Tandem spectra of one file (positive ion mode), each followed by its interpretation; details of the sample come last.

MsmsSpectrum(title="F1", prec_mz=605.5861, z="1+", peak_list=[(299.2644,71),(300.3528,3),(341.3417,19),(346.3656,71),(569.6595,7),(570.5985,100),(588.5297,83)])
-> Reads as inorganic or metal-containing ion. This scan alone may not settle the call. Estimated probability 0.78. Elutes at 1368 s.

MsmsSpectrum(title="F2", prec_mz=716.5606, z="1+", peak_list=[(325.2375,15,"C19H33O4+"),(339.2793,30),(350.2422,4),(353.2838,6,"C25H37O+"),(364.3176,20),(378.2466,100),(392.2697,66),(406.3757,5),(698.5269,28,"C40H75O7P+•")])
-> The ion is C40H79NO7P+. This scan alone may not settle the call. Estimated probability 0.98. Elutes at 1363 s.

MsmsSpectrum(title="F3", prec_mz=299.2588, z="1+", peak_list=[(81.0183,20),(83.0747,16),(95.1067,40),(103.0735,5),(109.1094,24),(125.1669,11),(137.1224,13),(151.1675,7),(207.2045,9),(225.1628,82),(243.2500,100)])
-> The ion is C18H35O3+. This scan alone may not settle the call. Much of the strong signal is not assigned to this ion. Elutes at 1372 s.

MsmsSpectrum(title="F4", prec_mz=752.5571, z="1+", peak_list=[(95.0858,10,"C7H11+"),(97.0651,8,"C6H9O+"),(97.1015,8,"C7H13+"),(109.1015,8,"C8H13+"),(120.9665,59),(121.1016,9,"C9H13+"),(123.1172,5,"C9H15+"),(135.1173,9,"C10H15+"),(145.9982,13,"C2H6NNaO3P+"),(164.0089,100,"C2H8NNaO4P+"),(184.0739,12),(185.0775,5),(279.2692,40,"C19H35O+"),(293.2849,6,"C20H37O+"),(386.2440,7,"C18H38NNaO4P+"),(417.2389,8,"C19H39NaO6P+"),(469.2703,29,"C23H43NaO6P+"),(589.5573,33,"C39H73O3+ (loss of C2H7NNaO4P)"),(611.5394,24,"C39H72NaO3+ (loss of C2H8NO4P)"),(629.5505,6,"C39H74NaO4+ (loss of C2H6NO3P)"),(709.5167,90,"C39H75NaO7P+ (loss of C2H5N)"),(752.5592,12,"C41H80NNaO7P+ (precursor)")])
-> Tentative composition C41H80NNaO7P+. Class: Glycerophospholipids. This scan alone may not settle the call. Estimated probability 0.88. Elutes at 1385 s.

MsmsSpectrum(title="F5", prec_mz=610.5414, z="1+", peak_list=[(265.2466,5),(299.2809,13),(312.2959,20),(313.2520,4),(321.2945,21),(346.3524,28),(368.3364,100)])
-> Tentative composition C37H72NO5+. This scan alone may not settle the call. Elutes at 1369 s.

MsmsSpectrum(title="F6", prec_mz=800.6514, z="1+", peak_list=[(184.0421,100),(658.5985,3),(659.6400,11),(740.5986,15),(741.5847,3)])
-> Tentative composition C46H91NO7P+. This scan alone may not settle the call. Elutes at 1389 s.

MsmsSpectrum(title="F7", prec_mz=768.5891, z="1+", peak_list=[(95.0857,7,"C7H11+"),(97.0650,4,"C6H9O+"),(97.1013,4,"C7H13+"),(109.1013,5,"C8H13+"),(120.9663,6),(121.1014,4,"C9H13+"),(135.1171,4,"C10H15+"),(146.9821,100,"C2H5NaO4P+"),(164.0087,11,"C2H8NNaO4P+"),(279.2690,3),(307.3002,30,"C21H39O+"),(379.3217,4),(563.5408,22),(585.5231,11,"C37H70NaO3+ (loss of C5H14NO4P)"),(605.5514,7),(627.5334,9),(709.5156,65,"C39H75NaO7P+ (loss of C3H9N)"),(768.5900,10,"C42H84NNaO7P+ (precursor)")])
-> Tentatively the lipid PC O-34:1 (C42H84NO7P, [M+Na]+). Estimated probability 0.57. Elutes at 1371 s.

MsmsSpectrum(title="F8", prec_mz=796.6189, z="1+", peak_list=[(146.9821,59,"C2H5NaO4P+"),(591.5724,49,"C39H75O3+"),(613.5544,24,"C39H74NaO3+ (loss of C5H14NO4P)"),(737.5472,100,"C41H79NaO7P+ (loss of C3H9N)"),(796.6207,14,"C44H88NNaO7P+ (precursor)")])
-> Tentative composition C44H88NNaO7P+. Estimated probability 0.80. Elutes at 1380 s.

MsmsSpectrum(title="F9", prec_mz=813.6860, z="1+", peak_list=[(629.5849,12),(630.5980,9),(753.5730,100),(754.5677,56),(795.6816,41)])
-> Tentative composition C47H94N2O6P+. This scan alone may not settle the call. Much of the strong signal is not assigned to this ion. Elutes at 1399 s.

MsmsSpectrum(title="F10", prec_mz=794.6044, z="1+", peak_list=[(95.0857,6,"C7H11+"),(97.0650,4),(97.1013,4),(109.1014,4),(120.9663,3),(121.1014,4,"C9H13+"),(135.1172,4),(146.9821,100,"C2H5NaO4P+"),(164.0087,7,"C2H8NNaO4P+"),(279.2689,20,"C19H35O+"),(307.3001,11,"C21H39O+"),(589.5568,22,"C39H73O3+"),(611.5386,17,"C39H72NaO3+ (loss of C5H14NO4P)"),(631.5669,5),(653.5497,7),(735.5315,86,"C41H77NaO7P+ (loss of C3H9N)"),(794.6046,15,"C44H86NNaO7P+ (precursor)")])
-> Tentatively the lipid PC O-36:2 (C44H86NO7P, [M+Na]+). Estimated probability 0.64. Elutes at 1370 s.

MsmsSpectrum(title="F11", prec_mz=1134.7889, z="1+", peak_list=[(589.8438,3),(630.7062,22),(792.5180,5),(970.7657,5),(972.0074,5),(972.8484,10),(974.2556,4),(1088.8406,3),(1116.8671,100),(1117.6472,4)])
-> Tentative composition C60H112NO18+. This scan alone may not settle the call. Elutes at 1374 s.

MsmsSpectrum(title="F12", prec_mz=972.7351, z="1+", peak_list=[(216.1221,4),(314.0703,9),(383.0757,5),(386.1538,7),(388.1687,9),(395.2344,5),(441.4182,5),(450.0012,3),(570.8445,3),(621.5963,6),(629.7378,4),(630.7819,33),(648.4896,12),(674.7451,4),(716.5125,6),(826.8164,4),(915.8054,5),(918.7763,5),(927.1141,4),(954.7272,100,"C54H100NO12+ (loss of H2O)"),(955.3292,4)])
-> Likely the lipid Hex2Cer 42:2;O2 (C54H101NO13, [M+H]+). Estimated probability 0.75. Elutes at 1392 s.

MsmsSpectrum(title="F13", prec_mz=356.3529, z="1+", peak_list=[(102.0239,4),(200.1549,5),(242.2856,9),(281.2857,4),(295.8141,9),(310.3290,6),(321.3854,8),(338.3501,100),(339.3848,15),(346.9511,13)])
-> The ion is C22H46NO2+. Much of the strong signal is not assigned to this ion. Elutes at 1400 s.

MsmsSpectrum(title="F14", prec_mz=798.6378, z="1+", peak_list=[(184.0612,100,"C8H10NO4+"),(532.4043,5),(657.6441,38,"C44H83NO2+•"),(737.7625,14),(738.6286,65),(739.6085,23)])
-> Likely the lipid PC O-38:3 (C46H88NO7P, [M+H]+). This scan alone may not settle the call. Estimated probability 0.85. Elutes at 1373 s.

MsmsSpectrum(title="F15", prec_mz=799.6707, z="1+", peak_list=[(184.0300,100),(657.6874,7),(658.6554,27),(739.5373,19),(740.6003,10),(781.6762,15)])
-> Tentative composition C46H92N2O6P+. This scan alone may not settle the call. Elutes at 1369 s.

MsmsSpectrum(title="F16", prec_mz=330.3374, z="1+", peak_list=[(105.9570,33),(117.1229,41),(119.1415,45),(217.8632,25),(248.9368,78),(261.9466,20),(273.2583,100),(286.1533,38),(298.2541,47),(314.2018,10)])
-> Tentative composition C20H44NO2+. Much of the strong signal is not assigned to this ion. Elutes at 1365 s.

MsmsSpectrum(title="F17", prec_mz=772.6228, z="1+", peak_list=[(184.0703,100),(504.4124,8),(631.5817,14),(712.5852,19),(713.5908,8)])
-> Tentative composition C44H87NO7P+. Elutes at 1375 s.

MsmsSpectrum(title="F18", prec_mz=850.6690, z="1+", peak_list=[(184.0018,100,"C3H7NO6P+"),(709.7130,4),(790.5275,24),(791.6339,6,"C48H88O6P+ (loss of C2H5NO)")])
-> Tentatively the lipid PC 42:3 (C50H94NO8P, [M+H-H2O]+). Estimated probability 0.54. Elutes at 1392 s.

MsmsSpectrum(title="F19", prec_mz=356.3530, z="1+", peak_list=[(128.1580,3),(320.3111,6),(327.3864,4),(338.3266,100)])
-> The ion is C22H46NO2+. Much of the strong signal is not assigned to this ion. Elutes at 1364 s.

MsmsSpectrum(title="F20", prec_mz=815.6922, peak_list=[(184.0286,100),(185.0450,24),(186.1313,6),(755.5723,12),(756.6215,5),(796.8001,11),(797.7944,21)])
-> Likely the lipid SM 42:2;O2 (C47H93N2O6P, [M+H]+). The selected precursor is its M+2 isotope peak. Estimated probability 0.71. Elutes at 1401 s.

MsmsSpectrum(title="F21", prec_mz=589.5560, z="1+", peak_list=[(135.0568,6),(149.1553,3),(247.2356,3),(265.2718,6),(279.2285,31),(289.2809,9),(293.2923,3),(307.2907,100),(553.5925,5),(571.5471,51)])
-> Tentative composition C39H73O3+. This scan alone may not settle the call. Much of the strong signal is not assigned to this ion. Elutes at 1389 s.

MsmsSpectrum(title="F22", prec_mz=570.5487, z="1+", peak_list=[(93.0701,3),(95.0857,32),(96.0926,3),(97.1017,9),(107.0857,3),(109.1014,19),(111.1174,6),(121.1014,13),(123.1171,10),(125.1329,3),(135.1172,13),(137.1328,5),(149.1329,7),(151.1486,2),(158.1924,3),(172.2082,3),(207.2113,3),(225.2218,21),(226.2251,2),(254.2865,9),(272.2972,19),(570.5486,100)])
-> By mass alone: 151.1486 C11H19+, 149.1329 C11H17+, 137.1328 C10H17+, 135.1172 C10H15+, 125.1329 C9H17+, 123.1171 C9H15+, 121.1014 C9H13+, 111.1174 C8H15+, 109.1014 C8H13+, 107.0857 C8H11+, 97.1017 C7H13+, 95.0857 C7H11+, 93.0701 C7H9+. No confident formula. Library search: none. Elutes at 1369 s.

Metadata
Source: Homo sapiens
Mass spectrometer: LTQ Orbitrap Velos
Strain: HEK293T
Material: cells
Treatment: viral protein NSP4 plasmid
Time: 48 h
Project: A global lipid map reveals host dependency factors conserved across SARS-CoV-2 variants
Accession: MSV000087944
